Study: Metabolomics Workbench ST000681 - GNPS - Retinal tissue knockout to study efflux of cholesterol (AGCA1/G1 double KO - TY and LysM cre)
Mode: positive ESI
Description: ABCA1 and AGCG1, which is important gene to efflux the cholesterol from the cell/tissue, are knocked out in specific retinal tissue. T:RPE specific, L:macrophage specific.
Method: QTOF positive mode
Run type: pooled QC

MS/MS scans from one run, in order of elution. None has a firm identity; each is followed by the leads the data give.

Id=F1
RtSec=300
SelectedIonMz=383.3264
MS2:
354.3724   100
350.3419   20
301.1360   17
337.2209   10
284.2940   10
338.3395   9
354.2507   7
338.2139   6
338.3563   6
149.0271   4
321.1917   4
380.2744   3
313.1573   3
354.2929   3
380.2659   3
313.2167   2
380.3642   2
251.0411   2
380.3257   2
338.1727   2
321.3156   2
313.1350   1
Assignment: Ion formula probably C25H44NaO+. Possibly formed in the source. Much of the strong signal is not assigned to this ion.

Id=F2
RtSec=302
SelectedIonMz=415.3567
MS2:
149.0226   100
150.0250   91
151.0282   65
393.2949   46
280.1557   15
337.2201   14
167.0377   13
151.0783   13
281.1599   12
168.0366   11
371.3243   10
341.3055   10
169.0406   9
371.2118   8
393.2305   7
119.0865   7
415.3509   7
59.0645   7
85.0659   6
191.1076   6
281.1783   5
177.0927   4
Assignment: By mass alone: 119.0865 C9H11+, 85.0659 C5H9O+. No confident formula. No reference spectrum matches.

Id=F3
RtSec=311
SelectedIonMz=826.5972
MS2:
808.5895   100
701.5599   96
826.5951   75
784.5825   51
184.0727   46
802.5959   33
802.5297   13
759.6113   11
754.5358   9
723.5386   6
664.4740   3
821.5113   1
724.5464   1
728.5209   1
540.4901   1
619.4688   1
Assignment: Ion formula probably C46H85NO9P+. Estimated probability 0.64.
Peak assignments: 826.5951 precursor; 808.5895 C46H83NO8P+ loss of H2O; 784.5825 C44H83NO8P+ loss of C2H2O; 754.5358 C42H77NO8P+ loss of C4H8O; 184.0727 C5H15NO4P+

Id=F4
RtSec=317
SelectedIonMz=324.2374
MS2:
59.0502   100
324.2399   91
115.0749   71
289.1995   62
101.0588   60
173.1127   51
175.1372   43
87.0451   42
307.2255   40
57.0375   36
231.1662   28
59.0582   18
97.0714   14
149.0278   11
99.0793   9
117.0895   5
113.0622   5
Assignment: Mass differences fit H2O + NH3 to 289.1995. By mass alone: 87.0451 C4H7O2+, 59.0502 C3H7O+. Candidate ion formulas, none certain: C15H34NO6+ (score 0.31, explains 48%). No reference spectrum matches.

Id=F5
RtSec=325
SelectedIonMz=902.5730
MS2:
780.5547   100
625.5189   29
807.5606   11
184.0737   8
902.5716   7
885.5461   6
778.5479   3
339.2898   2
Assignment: Ion formula probably C47H85NO13P+. This scan alone may not settle the call. Estimated probability 0.68.
Peak assignments: 902.5716 precursor; 885.5461 C47H82O13P+ loss of NH3; 780.5547 C44H79NO8P+ loss of C3H6O5; 184.0737 C5H15NO4P+

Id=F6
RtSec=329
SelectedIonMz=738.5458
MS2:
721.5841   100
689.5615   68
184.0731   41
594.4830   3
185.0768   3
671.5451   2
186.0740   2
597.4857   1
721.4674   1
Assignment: Ion formula probably C42H77NO7P+.

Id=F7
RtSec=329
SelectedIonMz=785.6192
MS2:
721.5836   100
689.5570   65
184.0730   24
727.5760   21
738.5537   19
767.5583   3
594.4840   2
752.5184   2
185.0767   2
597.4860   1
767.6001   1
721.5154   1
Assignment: Probably PC O-36:4, C44H82NO7P, as [M+NH4]+. Estimated probability 0.72.
Peak assignments: 738.5537 C43H79O7P+•; 727.5760 C41H80N2O6P+ loss of C3H6O; 689.5570 C38H78N2O6P+ loss of C6H8O; 184.0730 C5H15NO4P+

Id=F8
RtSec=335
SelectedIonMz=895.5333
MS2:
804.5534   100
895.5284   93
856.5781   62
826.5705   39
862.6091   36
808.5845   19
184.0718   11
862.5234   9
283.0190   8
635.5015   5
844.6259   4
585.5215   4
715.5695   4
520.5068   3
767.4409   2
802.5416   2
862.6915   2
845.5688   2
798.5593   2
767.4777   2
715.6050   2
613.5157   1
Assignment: Ion formula probably C46H81NaO13P+.

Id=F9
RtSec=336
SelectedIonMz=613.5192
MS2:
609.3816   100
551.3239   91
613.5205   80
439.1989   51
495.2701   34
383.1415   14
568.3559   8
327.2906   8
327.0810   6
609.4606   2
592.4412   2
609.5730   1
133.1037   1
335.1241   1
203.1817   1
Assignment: Ion formula probably C40H69O4+. This scan alone may not settle the call. Much of the strong signal is not assigned to this ion.

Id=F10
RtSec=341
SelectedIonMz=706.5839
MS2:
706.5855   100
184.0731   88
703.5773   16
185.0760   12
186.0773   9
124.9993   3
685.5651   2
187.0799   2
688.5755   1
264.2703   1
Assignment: Candidate ion formulas, none certain: C38H81N3O6P+ (score 0.16, explains 71%). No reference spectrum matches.

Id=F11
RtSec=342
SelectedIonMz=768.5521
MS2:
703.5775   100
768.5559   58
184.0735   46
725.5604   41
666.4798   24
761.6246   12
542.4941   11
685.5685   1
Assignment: Ion formula probably C43H79NO8P+.

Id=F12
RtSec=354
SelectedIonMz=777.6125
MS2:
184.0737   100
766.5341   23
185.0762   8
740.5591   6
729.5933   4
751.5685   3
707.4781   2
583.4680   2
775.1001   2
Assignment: Probably PC 34:1, C42H82NO8P, as [M+NH4]+. Estimated probability 0.80.
Peak assignments: 184.0737 C5H15NO4P+

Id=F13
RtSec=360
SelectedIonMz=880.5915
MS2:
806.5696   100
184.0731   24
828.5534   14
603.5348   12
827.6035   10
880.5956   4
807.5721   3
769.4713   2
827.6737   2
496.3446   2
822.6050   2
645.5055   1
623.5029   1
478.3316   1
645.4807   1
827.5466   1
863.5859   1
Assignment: Ion formula probably C45H87NO13P+. This scan alone may not settle the call.

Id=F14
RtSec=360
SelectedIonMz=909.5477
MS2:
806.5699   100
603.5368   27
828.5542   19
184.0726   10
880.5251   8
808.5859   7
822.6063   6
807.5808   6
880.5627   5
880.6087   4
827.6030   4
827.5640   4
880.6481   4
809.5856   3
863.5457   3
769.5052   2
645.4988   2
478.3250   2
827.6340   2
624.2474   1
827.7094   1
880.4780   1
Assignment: Ion formula probably C47H83NaO13P+. Another ion of the same compound would help confirm this.

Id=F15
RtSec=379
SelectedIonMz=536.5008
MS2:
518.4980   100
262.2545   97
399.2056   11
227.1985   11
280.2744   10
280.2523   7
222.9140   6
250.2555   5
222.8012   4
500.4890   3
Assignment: Ion formula probably C34H66NO3+. Another ion of the same compound would help confirm this.

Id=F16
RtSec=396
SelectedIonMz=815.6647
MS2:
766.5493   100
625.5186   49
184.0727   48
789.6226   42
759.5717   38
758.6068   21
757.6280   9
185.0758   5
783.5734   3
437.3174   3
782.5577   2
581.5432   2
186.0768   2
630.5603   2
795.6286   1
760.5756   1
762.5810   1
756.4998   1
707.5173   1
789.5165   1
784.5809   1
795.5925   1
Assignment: Ion formula probably C46H92N2O7P+.

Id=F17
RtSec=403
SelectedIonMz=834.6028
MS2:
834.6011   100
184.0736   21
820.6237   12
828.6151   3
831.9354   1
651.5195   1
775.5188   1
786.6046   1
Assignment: Likely formula C48H84NO8P ([M+H]+, ion C48H85NO8P+). Estimated probability 0.80.
Peak assignments: 834.6011 precursor; 184.0736 C5H15NO4P+

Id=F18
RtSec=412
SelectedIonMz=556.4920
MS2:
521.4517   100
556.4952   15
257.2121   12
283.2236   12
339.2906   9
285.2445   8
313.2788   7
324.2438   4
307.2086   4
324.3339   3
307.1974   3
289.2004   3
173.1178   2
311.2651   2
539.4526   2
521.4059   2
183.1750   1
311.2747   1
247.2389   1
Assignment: Composition C33H66NO5+; not identified further. This scan alone may not settle the call.

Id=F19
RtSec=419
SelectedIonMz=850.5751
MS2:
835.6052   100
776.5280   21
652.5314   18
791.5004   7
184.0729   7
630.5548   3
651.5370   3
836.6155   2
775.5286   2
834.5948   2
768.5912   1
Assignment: Ion formula probably C46H86KNO8P+. Another ion of the same compound would help confirm this.

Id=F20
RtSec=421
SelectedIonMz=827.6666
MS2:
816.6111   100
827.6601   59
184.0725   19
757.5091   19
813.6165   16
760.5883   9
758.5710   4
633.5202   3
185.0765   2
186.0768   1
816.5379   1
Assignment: Ion formula probably C47H92N2O7P+. Much of the strong signal is not assigned to this ion.

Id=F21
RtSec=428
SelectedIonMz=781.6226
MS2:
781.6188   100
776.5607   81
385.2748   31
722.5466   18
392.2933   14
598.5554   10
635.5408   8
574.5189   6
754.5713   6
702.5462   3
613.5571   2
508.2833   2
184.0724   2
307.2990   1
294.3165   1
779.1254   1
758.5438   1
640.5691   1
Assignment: Ion formula probably C43H87N2NaO6P+.

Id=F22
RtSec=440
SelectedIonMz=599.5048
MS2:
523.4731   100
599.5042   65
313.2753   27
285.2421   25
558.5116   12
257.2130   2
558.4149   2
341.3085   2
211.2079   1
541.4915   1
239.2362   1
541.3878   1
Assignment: Candidate ion formulas, none certain: C39H67O4+ (score 0.74, explains 66%). Top candidate: [M+H]+ of C39H66O4. Under C39H67O4+: main product ions: 523.4731 C33H63O4+, 313.2753 C19H37O3+, 285.2421 C17H33O3+. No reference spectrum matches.
